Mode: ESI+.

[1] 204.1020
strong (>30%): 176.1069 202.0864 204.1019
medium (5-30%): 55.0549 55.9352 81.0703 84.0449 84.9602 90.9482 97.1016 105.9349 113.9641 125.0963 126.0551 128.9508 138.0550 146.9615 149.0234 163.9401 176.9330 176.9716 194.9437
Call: Tentative composition C12H14NO2+. This scan alone may not settle the call. RT 0.9 min.

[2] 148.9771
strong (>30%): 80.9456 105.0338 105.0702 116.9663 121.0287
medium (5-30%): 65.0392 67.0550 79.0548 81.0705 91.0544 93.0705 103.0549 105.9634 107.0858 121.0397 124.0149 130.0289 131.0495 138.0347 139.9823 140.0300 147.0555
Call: Unassigned. RT 0.9 min.

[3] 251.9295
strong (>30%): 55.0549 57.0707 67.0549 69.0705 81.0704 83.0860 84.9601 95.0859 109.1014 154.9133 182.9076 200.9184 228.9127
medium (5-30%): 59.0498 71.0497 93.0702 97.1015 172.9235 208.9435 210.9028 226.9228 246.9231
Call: Unknown. RT 0.9 min.

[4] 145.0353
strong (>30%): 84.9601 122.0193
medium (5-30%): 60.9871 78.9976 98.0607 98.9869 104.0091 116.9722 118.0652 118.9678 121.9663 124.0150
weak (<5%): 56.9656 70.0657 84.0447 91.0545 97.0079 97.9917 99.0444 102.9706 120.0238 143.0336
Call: Unassigned. RT 1.0 min.

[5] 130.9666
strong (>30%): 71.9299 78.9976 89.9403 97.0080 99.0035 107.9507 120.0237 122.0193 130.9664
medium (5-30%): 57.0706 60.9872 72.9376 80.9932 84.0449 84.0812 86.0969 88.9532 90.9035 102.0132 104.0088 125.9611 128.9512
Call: Probably not a sample metabolite as such: iron adduct ion, FeC2H5NO2+. This scan alone may not settle the call. RT 1.0 min.

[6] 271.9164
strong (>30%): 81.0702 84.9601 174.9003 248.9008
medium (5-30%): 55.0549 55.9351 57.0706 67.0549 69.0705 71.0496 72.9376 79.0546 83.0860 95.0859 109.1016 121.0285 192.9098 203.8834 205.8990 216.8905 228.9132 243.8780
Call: Likely inorganic or metal-containing ion. RT 1.0 min.

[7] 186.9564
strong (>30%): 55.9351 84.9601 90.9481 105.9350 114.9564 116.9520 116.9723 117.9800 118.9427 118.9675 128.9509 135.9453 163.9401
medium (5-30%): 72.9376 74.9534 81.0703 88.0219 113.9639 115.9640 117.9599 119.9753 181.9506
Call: Likely inorganic or metal-containing ion. RT 1.0 min.

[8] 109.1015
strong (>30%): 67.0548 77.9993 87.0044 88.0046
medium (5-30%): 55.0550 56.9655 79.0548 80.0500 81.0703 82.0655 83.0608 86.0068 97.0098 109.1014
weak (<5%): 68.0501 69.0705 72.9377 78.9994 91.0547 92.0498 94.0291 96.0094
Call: Composition C8H13+; not identified further. Possibly formed in the source. Much of the strong signal is not assigned to this ion. RT 1.0 min.

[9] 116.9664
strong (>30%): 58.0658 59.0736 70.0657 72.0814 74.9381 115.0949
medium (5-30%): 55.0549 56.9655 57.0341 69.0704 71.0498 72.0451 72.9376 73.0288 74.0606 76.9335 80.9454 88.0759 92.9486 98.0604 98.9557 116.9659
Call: Losses from the precursor: 2 H2O to 80.9454. RT 1.0 min.

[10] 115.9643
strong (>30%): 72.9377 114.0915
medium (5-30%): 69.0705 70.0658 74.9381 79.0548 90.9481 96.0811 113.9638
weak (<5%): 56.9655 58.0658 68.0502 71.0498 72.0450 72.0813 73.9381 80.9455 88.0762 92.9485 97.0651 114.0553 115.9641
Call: Not annotated. RT 1.0 min.

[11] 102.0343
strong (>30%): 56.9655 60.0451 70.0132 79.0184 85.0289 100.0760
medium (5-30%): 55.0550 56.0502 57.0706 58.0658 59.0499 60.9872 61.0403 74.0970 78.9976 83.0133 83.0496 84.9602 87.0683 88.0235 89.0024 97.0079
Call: No annotation. RT 1.0 min.

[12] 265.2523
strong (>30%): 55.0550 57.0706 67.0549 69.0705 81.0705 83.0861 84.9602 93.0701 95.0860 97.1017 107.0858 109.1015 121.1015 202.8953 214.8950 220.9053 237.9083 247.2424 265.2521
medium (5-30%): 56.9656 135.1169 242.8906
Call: Likely formula C18H34O2 ([M+H-H2O]+, ion C18H33O+). RT 1.0 min.
Peak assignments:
m/z 265.2521 precursor
m/z 247.2424 C18H31+
m/z 135.1169 C10H15+
m/z 121.1015 C9H13+
m/z 109.1015 C8H13+
m/z 107.0858 C8H11+
m/z 97.1017 C7H13+
m/z 95.0860 C7H11+
m/z 93.0701 C7H9+
m/z 83.0861 C6H11+
m/z 81.0705 C6H9+
m/z 69.0705 C5H9+
m/z 67.0549 C5H7+
m/z 57.0706 C4H9+
m/z 55.0550 C4H7+

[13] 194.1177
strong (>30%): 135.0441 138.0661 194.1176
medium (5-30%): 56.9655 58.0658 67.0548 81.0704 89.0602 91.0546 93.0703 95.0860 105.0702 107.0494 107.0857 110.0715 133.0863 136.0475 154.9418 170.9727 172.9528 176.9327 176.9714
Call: Likely formula C11H15NO2 ([M+H]+, ion C11H16NO2+). This scan alone may not settle the call. RT 1.0 min.
Peak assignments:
m/z 194.1176 precursor
m/z 135.0441 C8H7O2+
m/z 107.0857 C8H11+
m/z 107.0494 C7H7O+
m/z 105.0702 C8H9+
m/z 95.0860 C7H11+
m/z 93.0703 C7H9+
m/z 91.0546 C7H7+
m/z 81.0704 C6H9+
m/z 67.0548 C5H7+
m/z 58.0658 C3H8N+

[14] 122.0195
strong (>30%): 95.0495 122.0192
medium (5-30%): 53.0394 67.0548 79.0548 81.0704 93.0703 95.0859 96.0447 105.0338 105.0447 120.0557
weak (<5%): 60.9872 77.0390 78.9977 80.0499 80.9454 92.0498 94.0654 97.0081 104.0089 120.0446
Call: No confident match or formula. RT 1.0 min.

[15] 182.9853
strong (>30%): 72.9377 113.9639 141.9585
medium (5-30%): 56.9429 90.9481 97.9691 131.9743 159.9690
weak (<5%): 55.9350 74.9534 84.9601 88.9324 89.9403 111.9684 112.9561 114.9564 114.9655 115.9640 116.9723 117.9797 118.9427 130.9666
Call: Likely inorganic or metal-containing ion. RT 1.1 min.

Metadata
Organism or sample type: Mus musculus
MS platform: Q Exactive
Preparation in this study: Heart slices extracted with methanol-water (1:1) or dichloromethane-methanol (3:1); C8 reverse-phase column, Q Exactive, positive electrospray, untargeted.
Method: C8 column, positive mode, Q Exactive
Run type: standard
Data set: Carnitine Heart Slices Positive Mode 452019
